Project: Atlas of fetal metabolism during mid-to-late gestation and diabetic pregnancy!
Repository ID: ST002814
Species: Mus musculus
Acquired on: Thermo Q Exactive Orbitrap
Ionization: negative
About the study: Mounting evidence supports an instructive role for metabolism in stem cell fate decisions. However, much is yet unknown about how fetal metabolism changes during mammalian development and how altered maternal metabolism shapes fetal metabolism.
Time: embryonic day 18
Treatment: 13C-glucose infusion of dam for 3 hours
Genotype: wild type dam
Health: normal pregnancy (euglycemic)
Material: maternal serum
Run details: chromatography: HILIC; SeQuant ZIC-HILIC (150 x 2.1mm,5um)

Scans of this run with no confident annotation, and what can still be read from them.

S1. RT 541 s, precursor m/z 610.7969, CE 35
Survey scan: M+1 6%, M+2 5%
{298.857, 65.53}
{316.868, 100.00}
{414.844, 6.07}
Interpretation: Likely inorganic or metal-containing ion.

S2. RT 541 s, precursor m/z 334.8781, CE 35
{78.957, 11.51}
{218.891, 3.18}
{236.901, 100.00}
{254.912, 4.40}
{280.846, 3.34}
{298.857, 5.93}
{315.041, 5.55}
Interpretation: Likely inorganic or metal-containing ion.

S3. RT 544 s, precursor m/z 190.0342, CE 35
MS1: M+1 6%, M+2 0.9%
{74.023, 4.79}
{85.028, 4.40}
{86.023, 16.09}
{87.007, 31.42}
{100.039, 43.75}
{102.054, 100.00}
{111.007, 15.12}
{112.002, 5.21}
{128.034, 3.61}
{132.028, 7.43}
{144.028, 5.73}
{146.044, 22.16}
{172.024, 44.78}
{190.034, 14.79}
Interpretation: Best ion formula, uncertain: C6H8NO6-. This spectrum alone may not be enough to confirm it. Much of the strong signal is not assigned to this ion.

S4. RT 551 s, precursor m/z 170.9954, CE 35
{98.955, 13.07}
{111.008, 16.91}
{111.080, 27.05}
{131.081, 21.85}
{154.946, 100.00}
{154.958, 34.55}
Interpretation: Likely inorganic or metal-containing ion. A better scan would help confirm this. The spectrum may be mixed.

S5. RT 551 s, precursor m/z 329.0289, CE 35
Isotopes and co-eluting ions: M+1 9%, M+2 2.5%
{185.971, 29.96}
{187.987, 10.15}
{214.002, 90.09}
{230.996, 6.24}
{231.028, 7.30}
{237.018, 17.20}
{255.029, 14.00}
{257.044, 17.44} [C14H9O5- (loss of C2O3)]
{267.028, 13.81}
{283.024, 43.85}
{285.039, 6.40} [C15H9O6- (loss of CO2)]
{301.034, 100.00} [C15H9O7- (loss of CO)]
{311.018, 29.05}
{329.029, 10.49} [C16H9O8- precursor]
Interpretation: Best ion formula, uncertain: C16H9O8-. This spectrum alone may not be enough to confirm it.

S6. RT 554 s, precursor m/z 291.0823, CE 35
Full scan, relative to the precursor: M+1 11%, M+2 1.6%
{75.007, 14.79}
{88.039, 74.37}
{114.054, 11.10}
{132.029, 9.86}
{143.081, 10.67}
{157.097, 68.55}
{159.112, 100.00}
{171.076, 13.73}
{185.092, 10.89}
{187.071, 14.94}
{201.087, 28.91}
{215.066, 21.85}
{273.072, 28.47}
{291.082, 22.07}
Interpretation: [M-H]- of C10H16N2O8: EDTA, O=C(O)CN(CCN(CC(=O)O)CC(=O)O)CC(=O)O.

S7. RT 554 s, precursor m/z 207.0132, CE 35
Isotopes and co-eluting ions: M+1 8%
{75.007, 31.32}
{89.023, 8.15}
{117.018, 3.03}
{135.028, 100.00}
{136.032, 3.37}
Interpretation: Best ion formula, uncertain: C6H7O8-. A better scan would help confirm this. Much of the strong signal is not assigned to this ion.

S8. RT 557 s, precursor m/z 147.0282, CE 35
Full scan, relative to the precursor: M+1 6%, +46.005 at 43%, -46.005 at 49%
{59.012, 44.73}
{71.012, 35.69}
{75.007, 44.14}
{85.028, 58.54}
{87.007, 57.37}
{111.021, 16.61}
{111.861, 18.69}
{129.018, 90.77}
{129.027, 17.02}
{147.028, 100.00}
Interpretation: Mass differences fit H2O to 129.018, C2H4O2 to 87.007. No confident formula. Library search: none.
